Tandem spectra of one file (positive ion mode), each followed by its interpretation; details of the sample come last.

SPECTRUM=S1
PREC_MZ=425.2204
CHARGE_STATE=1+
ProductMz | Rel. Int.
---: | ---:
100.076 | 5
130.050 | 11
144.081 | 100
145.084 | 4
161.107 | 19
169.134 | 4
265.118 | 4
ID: Small ions: 161.107 C10H13N2+, 144.081 C10H10N+, 130.050 C5H8NO3+. RT 1.7 min.

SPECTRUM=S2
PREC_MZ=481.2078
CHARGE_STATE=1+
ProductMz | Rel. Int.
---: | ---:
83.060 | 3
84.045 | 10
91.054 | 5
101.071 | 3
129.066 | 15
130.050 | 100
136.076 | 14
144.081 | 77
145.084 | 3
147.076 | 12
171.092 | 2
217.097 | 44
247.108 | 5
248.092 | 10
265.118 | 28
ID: Small ions: 147.076 C5H11N2O3+, 144.081 C10H10N+, 130.050 C5H8NO3+, 129.066 C5H9N2O2+, 91.054 C7H7+, 84.045 C4H6NO+. RT 1.7 min.

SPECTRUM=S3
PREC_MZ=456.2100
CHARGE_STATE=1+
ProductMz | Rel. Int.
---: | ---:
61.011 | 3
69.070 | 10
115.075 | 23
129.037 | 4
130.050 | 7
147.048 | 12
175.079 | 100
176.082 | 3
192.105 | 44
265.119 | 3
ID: Small ions: 130.050 C5H8NO3+, 69.070 C5H9+. RT 1.7 min.

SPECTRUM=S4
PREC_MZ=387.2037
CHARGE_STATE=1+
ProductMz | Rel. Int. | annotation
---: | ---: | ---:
81.070 | 5 | C6H9+
85.029 | 2 | 
93.070 | 3 | 
95.086 | 10 | C7H11+
99.081 | 5 | C6H11O+
105.070 | 4 | C8H9+
107.086 | 5 | C8H11+
113.096 | 2 | 
119.086 | 47 | C9H11+
123.117 | 3 | 
133.065 | 13 | C9H9O+
133.101 | 65 | C10H13+
134.068 | 2 | 
134.104 | 3 | 
135.117 | 15 | C10H15+
141.018 | 4 | C6H5O4+
147.117 | 2 | 
175.076 | 7 | C11H11O2+
175.148 | 100 | C13H19+
176.152 | 6 | 
193.086 | 15 | C11H13O3+
193.134 | 3 | 
193.159 | 13 | C13H21O+
194.090 | 4 | 
211.145 | 2 | 
211.169 | 3 | 
ID: Likely formula C19H30O8 ([M+H]+, ion C19H31O8+). Estimated probability 0.82. RT 1.8 min.

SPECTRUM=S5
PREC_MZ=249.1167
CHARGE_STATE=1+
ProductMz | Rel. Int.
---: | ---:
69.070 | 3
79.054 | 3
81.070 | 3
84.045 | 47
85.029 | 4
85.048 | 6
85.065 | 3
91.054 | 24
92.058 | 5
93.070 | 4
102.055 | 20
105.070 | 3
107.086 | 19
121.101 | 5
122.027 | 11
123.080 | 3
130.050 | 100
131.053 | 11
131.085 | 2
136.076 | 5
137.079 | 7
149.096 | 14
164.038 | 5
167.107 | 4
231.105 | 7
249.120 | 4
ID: Small ions: 107.086 C8H11+, 91.054 C7H7+. RT 1.8 min.

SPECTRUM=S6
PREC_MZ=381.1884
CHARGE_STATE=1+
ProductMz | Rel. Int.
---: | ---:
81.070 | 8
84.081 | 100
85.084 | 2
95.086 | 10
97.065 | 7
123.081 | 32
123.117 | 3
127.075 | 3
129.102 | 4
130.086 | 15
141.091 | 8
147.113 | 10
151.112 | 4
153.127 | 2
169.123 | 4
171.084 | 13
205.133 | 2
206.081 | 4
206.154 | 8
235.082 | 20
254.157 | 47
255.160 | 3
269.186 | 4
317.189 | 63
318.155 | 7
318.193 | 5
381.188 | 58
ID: Candidate ion formulas, none certain: C16H33N2O4S2+ (score 0.11, explains 100%). Small ions: 147.113 C6H15N2O2+, 95.086 C7H11+, 84.081 C5H10N+, 81.070 C6H9+. RT 1.8 min.

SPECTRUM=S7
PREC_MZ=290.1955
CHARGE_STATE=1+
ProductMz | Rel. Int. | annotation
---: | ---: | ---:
59.050 | 32 | C3H7O+
60.081 | 10 | C3H10N+
70.029 | 3 | 
85.029 | 24 | C4H5O2+
86.097 | 17 | C5H12N+
87.081 | 100 | C5H11O+
88.039 | 4 | C3H6NO2+
107.049 | 2 | 
112.076 | 2 | 
130.050 | 3 | 
131.049 | 5 | C9H7O+
132.053 | 2 | 
132.102 | 5 | C6H14NO2+
133.065 | 2 | 
139.039 | 2 | 
144.102 | 3 | 
145.050 | 5 | C6H9O4+
149.060 | 2 | 
191.107 | 2 | 
201.124 | 2 | 
213.022 | 2 | 
273.043 | 2 | 
290.196 | 76 | precursor
ID: A weak lead: CAR 7:0;O, C14H27NO5, [M+H]+. A better scan would help confirm this. Estimated probability 0.61. RT 1.8 min.

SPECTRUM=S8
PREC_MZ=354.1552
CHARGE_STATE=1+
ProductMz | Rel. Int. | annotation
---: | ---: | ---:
60.081 | 10 | C3H10N+
85.029 | 8 | C4H5O2+
137.060 | 7 | C8H9O2+
144.102 | 5 | C7H14NO2+
145.050 | 2 | 
151.039 | 100 | C8H7O3+
152.042 | 4 | 
178.050 | 2 | 
179.070 | 6 | C10H11O3+
180.088 | 2 | 
241.155 | 2 | 
354.155 | 47 | precursor
ID: Likely formula C17H23NO7 ([M+H]+, ion C17H24NO7+). Estimated probability 0.82. RT 1.8 min.
Chance of each structure for C17H23NO7 [M+H]+: COc1cc(C(=O)CC(=O)OC(CC(=O)[O-])C[N+](C)(C)C)ccc1O (in silico), p=0.19 | something else, p=0.81

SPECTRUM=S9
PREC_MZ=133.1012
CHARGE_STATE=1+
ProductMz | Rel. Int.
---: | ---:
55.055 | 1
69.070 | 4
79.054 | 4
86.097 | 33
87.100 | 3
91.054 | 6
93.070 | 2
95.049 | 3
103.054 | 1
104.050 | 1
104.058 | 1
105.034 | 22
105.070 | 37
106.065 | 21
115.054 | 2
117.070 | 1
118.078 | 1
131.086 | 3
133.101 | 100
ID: Precursor loses C2H4 to 105.070, C3H6 to 91.054. Small ions: 131.086 C10H11+, 105.070 C8H9+, 91.054 C7H7+, 79.054 C6H7+. RT 1.8 min.

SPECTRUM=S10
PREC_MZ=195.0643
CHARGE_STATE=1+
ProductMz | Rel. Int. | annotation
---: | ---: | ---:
69.070 | 10 | 
76.040 | 41 | 
80.050 | 9 | 
87.044 | 42 | C4H7O2+
91.054 | 60 | C7H7+
106.065 | 28 | 
107.049 | 17 | C7H7O+ (C3H4O3 lost)
107.086 | 9 | C8H11+ (C2O4 lost)
108.044 | 30 | 
119.049 | 34 | C8H7O+ (C2H4O3 lost)
121.028 | 100 | C7H5O2+ (C3H6O2 lost)
121.101 | 10 | 
134.068 | 9 | 
135.080 | 12 | 
136.076 | 24 | 
138.055 | 9 | 
145.029 | 13 | C9H5O2+ (CH6O2 lost)
148.076 | 30 | 
149.071 | 13 | 
150.008 | 13 | 
153.055 | 45 | C8H9O3+ (C2H2O lost)
163.075 | 11 | 
166.086 | 45 | 
167.070 | 10 | C9H11O3+ (CO lost)
167.090 | 10 | 
177.055 | 27 | C10H9O3+ (H2O lost)
177.164 | 13 | 
195.065 | 25 | precursor
ID: Likely formula C10H10O4 ([M+H]+, ion C10H11O4+). Estimated probability 0.73. RT 1.9 min.

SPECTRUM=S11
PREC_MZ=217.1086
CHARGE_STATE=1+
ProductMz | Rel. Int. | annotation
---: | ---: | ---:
69.070 | 3 | 
79.054 | 13 | C6H7+
83.086 | 5 | C6H11+
85.029 | 9 | C4H5O2+
91.054 | 22 | C7H7+
93.070 | 38 | C7H9+
97.065 | 4 | 
100.039 | 8 | 
107.049 | 17 | C7H7O+
107.086 | 16 | C8H11+
117.070 | 32 | C9H9+
118.123 | 4 | 
119.086 | 7 | C9H11+ (CH6O5 lost)
121.065 | 13 | C8H9O+ (C2H8O4 lost)
130.065 | 4 | 
135.081 | 100 | C9H11O+ (CH6O4 lost)
143.071 | 3 | 
144.081 | 29 | 
145.065 | 15 | C10H9O+ (H8O4 lost)
153.091 | 12 | C9H13O2+ (CH2O2 + H2O lost)
157.076 | 5 | 
157.101 | 4 | 
158.061 | 4 | 
163.076 | 94 | C10H11O2+ (3 H2O lost)
181.086 | 17 | C10H13O3+ (2 H2O lost)
198.059 | 5 | 
199.097 | 48 | C10H15O4+ (H2O lost)
200.128 | 7 | 
ID: Likely formula C10H16O5 ([M+H]+, ion C10H17O5+). A better scan would help confirm this. Estimated probability 0.79. RT 1.9 min.

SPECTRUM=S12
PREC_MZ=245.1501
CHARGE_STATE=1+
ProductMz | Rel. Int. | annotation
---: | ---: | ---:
60.045 | 12 | C2H6NO+
71.086 | 3 | 
81.070 | 16 | C6H9+
83.061 | 10 | C4H7N2+
84.045 | 21 | C4H6NO+
84.081 | 10 | C5H10N+
85.029 | 5 | C4H5O2+
86.097 | 6 | C5H12N+
96.044 | 3 | 
99.080 | 5 | C6H11O+
101.071 | 7 | C4H9N2O+
107.049 | 2 | 
116.107 | 12 | C6H14NO+
129.066 | 35 | C5H9N2O2+
130.050 | 100 | C5H8NO3+
144.081 | 4 | 
147.076 | 36 | C5H11N2O3+ (C6H10O lost)
157.076 | 8 | C10H9N2+ (CH12O4 lost)
158.060 | 3 | 
170.060 | 2 | 
182.154 | 5 | 
191.107 | 3 | 
228.123 | 3 | 
245.150 | 3 | precursor
ID: Tentatively isocaproylglutamine, CC(C)CCC(=O)NC(CCC(N)=O)C(=O)O (C11H20N2O4, [M+H]+). Class: Carboxylic acids and derivatives. Estimated probability 0.61. RT 1.9 min.
Chance of each structure for C11H20N2O4 [M+H]+: isocaproylglutamine, CC(C)CCC(=O)NC(CCC(N)=O)C(=O)O, p=0.61 | hexanoylglutamine, CCCCCC(=O)NC(CCC(N)=O)C(=O)O, p=0.17 | something else, p=0.22

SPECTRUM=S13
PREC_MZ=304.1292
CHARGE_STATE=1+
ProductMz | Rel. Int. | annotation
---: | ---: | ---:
60.081 | 2 | 
83.061 | 3 | 
84.045 | 6 | C4H6NO+
85.029 | 18 | C4H5O2+
101.071 | 3 | 
129.066 | 13 | C5H9N2O2+
130.051 | 19 | C5H8NO3+ (*C(CCC(N)=O)C(=O)O)
130.065 | 100 | C9H8N+ indolylmethyl (quinolinium)
131.069 | 3 | 
147.076 | 18 | C5H11N2O3+ (*NC(CCC(N)=O)C(=O)O)
158.060 | 12 | C10H8NO+ (*C(=O)Cc1c[nH]c2ccccc12)
172.043 | 8 | 
175.087 | 6 | C10H11N2O+ (*NC(=O)Cc1c[nH]c2ccccc12)
197.074 | 3 | 
203.055 | 4 | 
213.102 | 2 | 
215.085 | 4 | 
241.097 | 4 | C14H13N2O2+ (CH5NO2 lost)
261.090 | 3 | 
ID: [M+H]+ of C15H17N3O4, probably indol-3-ylacetylglutamine, NC(=O)CCC(NC(=O)Cc1c[nH]c2ccccc12)C(=O)O. Estimated probability 0.71. RT 1.9 min.
Chance of each structure for C15H17N3O4 [M+H]+: indol-3-ylacetylglutamine, NC(=O)CCC(NC(=O)Cc1c[nH]c2ccccc12)C(=O)O, p=0.71 | something else, p=0.29

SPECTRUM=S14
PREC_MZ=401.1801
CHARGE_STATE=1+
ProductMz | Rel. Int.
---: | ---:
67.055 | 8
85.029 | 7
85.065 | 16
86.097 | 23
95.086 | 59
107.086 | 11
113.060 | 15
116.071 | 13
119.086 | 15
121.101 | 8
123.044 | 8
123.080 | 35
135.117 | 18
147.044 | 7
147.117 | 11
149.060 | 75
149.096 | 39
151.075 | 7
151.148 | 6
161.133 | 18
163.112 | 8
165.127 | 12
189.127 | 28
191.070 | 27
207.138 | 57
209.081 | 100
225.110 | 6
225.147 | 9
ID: Small ions: 161.133 C12H17+, 151.148 C11H19+, 147.117 C11H15+, 135.117 C10H15+, 121.101 C9H13+, 119.086 C9H11+, 116.071 C5H10NO2+, 107.086 C8H11+, 95.086 C7H11+, 86.097 C5H12N+, 85.029 C4H5O2+, 67.055 C5H7+. RT 1.9 min.

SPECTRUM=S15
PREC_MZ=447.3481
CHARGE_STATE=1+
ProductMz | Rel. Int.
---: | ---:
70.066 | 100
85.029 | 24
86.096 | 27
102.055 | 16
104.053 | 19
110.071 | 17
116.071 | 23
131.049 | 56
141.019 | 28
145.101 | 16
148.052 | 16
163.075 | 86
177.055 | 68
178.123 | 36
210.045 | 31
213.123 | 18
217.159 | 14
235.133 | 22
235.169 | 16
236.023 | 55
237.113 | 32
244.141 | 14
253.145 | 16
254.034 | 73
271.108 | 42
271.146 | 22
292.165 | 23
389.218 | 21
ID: Small ions: 145.101 C11H13+, 116.071 C5H10NO2+, 110.071 C5H8N3+, 102.055 C4H8NO2+, 86.096 C5H12N+, 85.029 C4H5O2+, 70.066 C4H8N+. RT 1.9 min.

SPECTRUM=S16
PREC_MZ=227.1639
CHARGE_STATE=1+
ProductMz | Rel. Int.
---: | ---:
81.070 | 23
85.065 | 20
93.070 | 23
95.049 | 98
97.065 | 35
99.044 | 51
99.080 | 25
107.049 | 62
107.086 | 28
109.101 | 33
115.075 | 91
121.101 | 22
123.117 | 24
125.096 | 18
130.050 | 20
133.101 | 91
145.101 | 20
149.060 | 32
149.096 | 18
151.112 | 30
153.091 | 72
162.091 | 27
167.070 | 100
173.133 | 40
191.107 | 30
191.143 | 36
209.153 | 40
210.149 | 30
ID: Precursor loses H2O to 209.153, 2 H2O to 191.143, 3 H2O to 173.133. Small ions: 123.117 C9H15+, 121.101 C9H13+, 109.101 C8H13+, 107.086 C8H11+, 93.070 C7H9+, 81.070 C6H9+. RT 1.9 min.

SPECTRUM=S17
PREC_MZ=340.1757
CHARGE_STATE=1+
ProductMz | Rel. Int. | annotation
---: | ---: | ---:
60.081 | 22 | C3H10N+
73.029 | 2 | 
85.029 | 89 | C4H5O2+
113.023 | 3 | 
131.034 | 2 | 
136.076 | 14 | C8H10NO+
137.060 | 100 | C8H9O2+
138.063 | 3 | 
141.018 | 8 | C6H5O4+
144.102 | 6 | C7H14NO2+
145.050 | 10 | C6H9O4+
162.055 | 4 | 
164.071 | 67 | C9H10NO2+
165.074 | 4 | 
179.070 | 27 | C10H11O3+
180.064 | 4 | 
218.085 | 7 | 
238.108 | 2 | 
281.101 | 9 | C14H17O6+ (C3H9N lost)
282.097 | 4 | C13H16NO6+ (C4H10 lost)
340.176 | 62 | precursor
ID: Likely formula C17H25NO6 ([M+H]+, ion C17H26NO6+). Class: Fatty Acyls. Estimated probability 0.86. RT 1.9 min.
Chance of each structure for C17H25NO6 [M+H]+: COc1cc(CCC(=O)OC(CC(=O)[O-])C[N+](C)(C)C)ccc1O (in silico), p=0.16 | something else, p=0.84

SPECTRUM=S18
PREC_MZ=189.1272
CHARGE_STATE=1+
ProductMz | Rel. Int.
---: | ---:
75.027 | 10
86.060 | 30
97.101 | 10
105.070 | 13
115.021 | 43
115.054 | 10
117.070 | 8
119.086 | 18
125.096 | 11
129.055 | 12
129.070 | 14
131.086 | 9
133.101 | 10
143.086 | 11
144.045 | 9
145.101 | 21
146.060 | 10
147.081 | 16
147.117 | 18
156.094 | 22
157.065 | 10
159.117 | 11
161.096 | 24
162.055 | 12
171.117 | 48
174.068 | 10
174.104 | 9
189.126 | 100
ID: Precursor loses H2O to 171.117, C2H4 to 161.096, C2H2O to 147.117, C3H6 to 147.081. Small ions: 171.117 C13H15+, 159.117 C12H15+, 147.117 C11H15+, 145.101 C11H13+, 143.086 C11H11+, 133.101 C10H13+, 131.086 C10H11+, 129.070 C10H9+, 119.086 C9H11+, 117.070 C9H9+, 115.054 C9H7+, 105.070 C8H9+, 97.101 C7H13+. RT 1.9 min.

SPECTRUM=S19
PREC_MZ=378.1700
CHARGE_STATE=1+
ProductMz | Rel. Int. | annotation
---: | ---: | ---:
70.066 | 3 | 
81.070 | 5 | C6H9+
85.029 | 5 | C4H5O2+
86.097 | 5 | C5H12N+
93.070 | 3 | 
95.086 | 5 | C7H11+
107.085 | 3 | 
111.044 | 20 | C6H7O2+
114.066 | 4 | 
121.101 | 17 | C9H13+
125.060 | 5 | C7H9O2+
131.034 | 3 | 
139.075 | 5 | C8H11O2+
139.112 | 3 | 
140.079 | 3 | 
141.018 | 9 | C6H5O4+
141.102 | 12 | C7H13N2O+
149.096 | 21 | C10H13O+
159.029 | 3 | 
167.107 | 100 | C10H15O2+
168.110 | 4 | 
169.097 | 8 | C8H13N2O2+
183.065 | 5 | C9H11O4+
184.069 | 5 | 
185.117 | 5 | C10H17O3+
201.125 | 7 | 
202.087 | 3 | 
219.102 | 3 | 
ID: Likely formula C15H27N3O6S ([M+H]+, ion C15H28N3O6S+). A better scan would help confirm this. Estimated probability 0.91. RT 1.9 min.

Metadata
Species: Homo sapiens
Mass spectrometer: Q Exactive
Preparation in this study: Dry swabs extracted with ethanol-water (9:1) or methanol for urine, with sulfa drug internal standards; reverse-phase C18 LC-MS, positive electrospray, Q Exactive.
Material: urine
Clinical group: healthy
Method: C18 positive ESI, Q Exactive
Extract: methanol
Study: Amerindians UrbanizationGradient
MassIVE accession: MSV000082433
